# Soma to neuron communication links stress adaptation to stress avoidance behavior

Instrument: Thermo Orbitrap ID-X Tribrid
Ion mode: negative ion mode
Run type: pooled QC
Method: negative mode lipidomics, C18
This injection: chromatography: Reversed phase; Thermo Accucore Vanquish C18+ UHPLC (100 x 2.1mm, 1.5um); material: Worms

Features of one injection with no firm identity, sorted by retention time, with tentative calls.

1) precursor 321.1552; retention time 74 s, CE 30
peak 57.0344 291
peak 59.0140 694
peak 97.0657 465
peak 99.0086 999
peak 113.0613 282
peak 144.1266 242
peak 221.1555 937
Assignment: Tentative composition C14H25O8-. A better scan would help confirm this. The spectrum may be mixed.
Annotated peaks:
- m/z 113.0613 C6H9O2-
- m/z 99.0086 C4H3O3-
- m/z 97.0657 C6H9O-
- m/z 59.0140 C2H3O2-
- m/z 57.0344 C3H5O-

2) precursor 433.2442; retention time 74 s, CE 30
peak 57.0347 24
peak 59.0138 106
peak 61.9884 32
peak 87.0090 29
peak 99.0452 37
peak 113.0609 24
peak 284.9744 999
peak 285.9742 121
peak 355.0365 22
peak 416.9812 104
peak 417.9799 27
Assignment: Tentative composition C21H37O9-. This ion alone may not settle the call. Much of the strong signal is not assigned to this ion. The spectrum may be mixed.

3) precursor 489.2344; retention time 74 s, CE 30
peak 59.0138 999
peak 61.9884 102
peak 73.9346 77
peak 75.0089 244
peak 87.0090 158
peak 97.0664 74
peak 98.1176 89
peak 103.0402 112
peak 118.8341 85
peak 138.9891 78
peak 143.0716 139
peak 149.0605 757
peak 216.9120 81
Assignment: Ranked ion formulas (unconfirmed): C23H37O11- (score 0.41, explains 63%). The spectrum may be mixed.

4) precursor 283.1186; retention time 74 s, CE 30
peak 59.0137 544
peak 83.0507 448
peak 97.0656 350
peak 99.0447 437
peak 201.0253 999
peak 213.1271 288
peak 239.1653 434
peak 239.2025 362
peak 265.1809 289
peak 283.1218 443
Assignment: Tentative composition C14H19O6-. The spectrum may be mixed.

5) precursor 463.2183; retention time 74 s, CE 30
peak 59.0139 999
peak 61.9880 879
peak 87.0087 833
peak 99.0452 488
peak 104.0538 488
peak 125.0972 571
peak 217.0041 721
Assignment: Tentative composition C21H35O11-. This ion alone may not settle the call.
Annotated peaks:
- m/z 125.0972 C8H13O-
- m/z 99.0452 C5H7O2-
- m/z 87.0087 C3H3O3-
- m/z 59.0139 C2H3O2-

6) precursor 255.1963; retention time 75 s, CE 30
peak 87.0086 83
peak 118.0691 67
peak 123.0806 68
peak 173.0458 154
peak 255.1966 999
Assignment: Tentative composition C15H27O3-. The spectrum may be mixed.

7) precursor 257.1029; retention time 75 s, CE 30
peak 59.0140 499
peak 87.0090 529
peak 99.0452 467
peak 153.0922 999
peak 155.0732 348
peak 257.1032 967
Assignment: C12H17O6-; most likely C12H18O6 as [M-H]-. No structure assigned. The spectrum may be mixed.
Annotated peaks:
- m/z 257.1032 precursor
- m/z 153.0922 C9H13O2-
- m/z 99.0452 C5H7O2-
- m/z 87.0090 C3H3O3-
- m/z 59.0140 C2H3O2-

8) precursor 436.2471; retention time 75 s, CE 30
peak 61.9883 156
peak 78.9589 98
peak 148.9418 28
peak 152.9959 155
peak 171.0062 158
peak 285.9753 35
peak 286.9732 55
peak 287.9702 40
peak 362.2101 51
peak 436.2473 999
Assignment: Tentative composition C20H39NO7P-.
Annotated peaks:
- m/z 436.2473 precursor
- m/z 362.2101 C17H33NO5P- (C3H6O2 lost)
- m/z 171.0062 C3H8O6P-
- m/z 152.9959 C3H6O5P-
- m/z 78.9589 O3P-

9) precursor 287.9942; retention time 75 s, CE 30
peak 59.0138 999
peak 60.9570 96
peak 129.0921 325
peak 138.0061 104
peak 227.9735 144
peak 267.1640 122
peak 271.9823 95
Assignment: Precursor loses C2H4O2 to 227.9735.

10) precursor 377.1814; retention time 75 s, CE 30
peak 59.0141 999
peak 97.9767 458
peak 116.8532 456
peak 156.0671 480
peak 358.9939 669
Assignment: Tentative composition C17H29O9-. A better scan would help confirm this. Much of the strong signal is not assigned to this ion. The spectrum may be mixed.

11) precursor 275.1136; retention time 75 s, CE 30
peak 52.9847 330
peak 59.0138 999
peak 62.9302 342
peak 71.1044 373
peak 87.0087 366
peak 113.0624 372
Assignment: Composition C12H19O7-; not identified further. A better scan would help confirm this. The spectrum may be mixed.

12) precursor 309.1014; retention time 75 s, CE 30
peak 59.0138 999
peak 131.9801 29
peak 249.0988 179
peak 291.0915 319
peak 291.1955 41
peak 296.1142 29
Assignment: Precursor loses H2O to 291.0915. The spectrum may be mixed.

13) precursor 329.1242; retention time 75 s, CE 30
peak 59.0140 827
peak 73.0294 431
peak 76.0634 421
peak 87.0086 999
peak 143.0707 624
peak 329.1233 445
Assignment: Tentative composition C15H21O8-. The spectrum may be mixed.
Annotated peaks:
- m/z 329.1233 precursor
- m/z 143.0707 C7H11O3-
- m/z 87.0086 C3H3O3-
- m/z 73.0294 C3H5O2-
- m/z 59.0140 C2H3O2-

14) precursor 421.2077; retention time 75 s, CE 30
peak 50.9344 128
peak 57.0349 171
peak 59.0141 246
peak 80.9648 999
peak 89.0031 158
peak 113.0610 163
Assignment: Tentative composition C19H33O10-. This ion alone may not settle the call. The spectrum may be mixed.

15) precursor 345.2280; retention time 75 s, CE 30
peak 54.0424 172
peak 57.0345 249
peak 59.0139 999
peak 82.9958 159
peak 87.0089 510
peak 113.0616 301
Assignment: Tentative composition C18H33O6-.
Annotated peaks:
- m/z 113.0616 C6H9O2-
- m/z 87.0089 C3H3O3-
- m/z 59.0139 C2H3O2-
- m/z 57.0345 C3H5O-
